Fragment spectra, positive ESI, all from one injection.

add_spectrum(title=1, parent_mz=429.3749, msms=[(109.1020, 3), (137.0959, 4), (163.0762, 3), (165.0913, 100, "C10H13O2+"), (166.0956, 15), (167.0972, 2), (179.1075, 3), (205.1240, 4), (355.2170, 3), (371.1903, 5)])
Assignment: C29H49O2+; most likely C29H48O2 as [M+H]+. No structure assigned. Elutes at 7.4 min.
Possible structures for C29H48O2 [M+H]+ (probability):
Cc1c(C)c2c(c(C)c1O)CCC(C)(C=CCC(C)CCCC(C)CCCC(C)C)O2, p=0.19
Cc1c(C)c2c(c(C)c1O)CCC(C)(CCCC(C)CCCC(C)CCC1CC1C)O2, p=0.05
C=C(C)C(CCC(C)CCCC(C)C)CCC1(C)CCc2c(C)c(O)c(C)c(C)c2O1, p=0.04
CCCCCCCCCCCCCC=CCC1(C)CCc2c(C)c(O)c(C)c(C)c2O1, p=0.03
none of these, p=0.69

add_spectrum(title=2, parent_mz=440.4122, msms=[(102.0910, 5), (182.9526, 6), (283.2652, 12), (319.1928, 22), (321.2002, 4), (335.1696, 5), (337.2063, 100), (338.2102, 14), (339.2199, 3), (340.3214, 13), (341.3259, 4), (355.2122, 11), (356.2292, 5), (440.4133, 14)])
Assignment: The ion is C27H54NO3+. This scan alone may not settle the call. Some main peaks are unassigned, so the spectrum may be mixed. Elutes at 7.5 min.

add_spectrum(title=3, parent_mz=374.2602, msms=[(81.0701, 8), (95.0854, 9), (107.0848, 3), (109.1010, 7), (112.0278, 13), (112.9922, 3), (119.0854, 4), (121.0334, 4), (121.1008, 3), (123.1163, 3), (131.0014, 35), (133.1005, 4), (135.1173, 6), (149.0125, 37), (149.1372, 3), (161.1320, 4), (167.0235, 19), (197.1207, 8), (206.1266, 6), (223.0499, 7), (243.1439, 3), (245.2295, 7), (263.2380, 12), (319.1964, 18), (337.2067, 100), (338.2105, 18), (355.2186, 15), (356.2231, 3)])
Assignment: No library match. No confident formula. By mass alone: 135.1173 C10H15+, 109.1010 C8H13+, 95.0854 C7H11+, 81.0701 C6H9+. Elutes at 7.5 min.

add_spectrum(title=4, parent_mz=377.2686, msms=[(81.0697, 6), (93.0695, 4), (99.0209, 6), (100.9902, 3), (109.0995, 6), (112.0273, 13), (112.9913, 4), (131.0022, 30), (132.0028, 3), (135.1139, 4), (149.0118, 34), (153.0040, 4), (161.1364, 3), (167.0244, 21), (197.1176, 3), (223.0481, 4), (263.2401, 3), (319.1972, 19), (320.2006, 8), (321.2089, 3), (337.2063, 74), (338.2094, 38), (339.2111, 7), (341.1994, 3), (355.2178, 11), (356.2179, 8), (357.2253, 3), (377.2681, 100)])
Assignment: The ion is C21H38NaO4+. Another ion of the same compound would help confirm this. Some main peaks are unassigned, so the spectrum may be mixed. Elutes at 7.6 min.

add_spectrum(title=5, parent_mz=355.2864, msms=[(67.0548, 15, "C5H7+"), (79.0553, 11), (81.0696, 56, "C6H9+"), (83.0862, 17, "C6H11+"), (91.0536, 17, "C7H7+"), (93.0690, 22, "C7H9+"), (95.0854, 100, "C7H11+"), (97.1007, 12, "C7H13+"), (105.0702, 22, "C8H9+"), (107.0856, 30, "C8H11+"), (109.1011, 81, "C8H13+"), (119.0851, 29, "C9H11+"), (121.1010, 40, "C9H13+"), (123.1169, 45, "C9H15+"), (133.1016, 48, "C10H13+"), (135.1163, 28, "C10H15+"), (137.1324, 25, "C10H17+"), (147.1172, 51, "C11H15+"), (149.1335, 24, "C11H17+"), (161.1321, 36, "C12H17+ (C9H22O4 lost)"), (163.1494, 26), (175.1472, 26), (177.1642, 10, "C13H21+ (C8H18O4 lost)"), (189.1662, 9), (203.1823, 9), (245.2265, 52, "C18H29+ (C3H10O4 lost)"), (263.2383, 64, "C18H31O+ (C3H8O3 lost)"), (337.2751, 27, "C21H37O3+ (H2O lost)")])
Assignment: C21H39O4+; most likely C21H38O4 as [M+H]+. No structure assigned. Elutes at 7.6 min.

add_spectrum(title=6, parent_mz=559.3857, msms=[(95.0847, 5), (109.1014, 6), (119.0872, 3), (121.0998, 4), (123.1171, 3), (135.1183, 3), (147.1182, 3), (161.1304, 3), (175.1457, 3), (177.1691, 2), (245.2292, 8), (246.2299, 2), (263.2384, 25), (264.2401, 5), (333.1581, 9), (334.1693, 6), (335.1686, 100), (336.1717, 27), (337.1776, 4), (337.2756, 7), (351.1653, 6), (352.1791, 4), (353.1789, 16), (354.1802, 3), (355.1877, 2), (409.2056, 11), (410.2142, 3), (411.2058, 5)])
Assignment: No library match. No confident formula. By mass alone: 109.1014 C8H13+, 95.0847 C7H11+. Elutes at 7.7 min.

add_spectrum(title=7, parent_mz=326.3800, msms=[(186.2221, 13, "C12H28N+ (C10H20 lost)"), (187.2266, 5), (326.3798, 100, "precursor")])
Assignment: [M]+ of C22H48N: Didecyl-dimethylammonium, CCCCCCCCCC[N+](C)(C)CCCCCCCCCC, or an isomer much like it. Elutes at 7.7 min.
Possible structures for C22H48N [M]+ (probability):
Didecyl-dimethylammonium, CCCCCCCCCC[N+](C)(C)CCCCCCCCCC, p=0.96
none of these, p=0.04

add_spectrum(title=8, parent_mz=429.3233, msms=[(123.0823, 3), (151.0755, 100, "C9H11O2+"), (152.0799, 6), (165.0898, 17), (166.0949, 2), (311.2969, 9), (319.1971, 3), (337.2072, 12), (338.2075, 2)])
Assignment: Ion formula probably C24H45O6+. Another ion of the same compound would help confirm this. Elutes at 7.7 min.

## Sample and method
Source: Mus musculus
MS platform: impact
Study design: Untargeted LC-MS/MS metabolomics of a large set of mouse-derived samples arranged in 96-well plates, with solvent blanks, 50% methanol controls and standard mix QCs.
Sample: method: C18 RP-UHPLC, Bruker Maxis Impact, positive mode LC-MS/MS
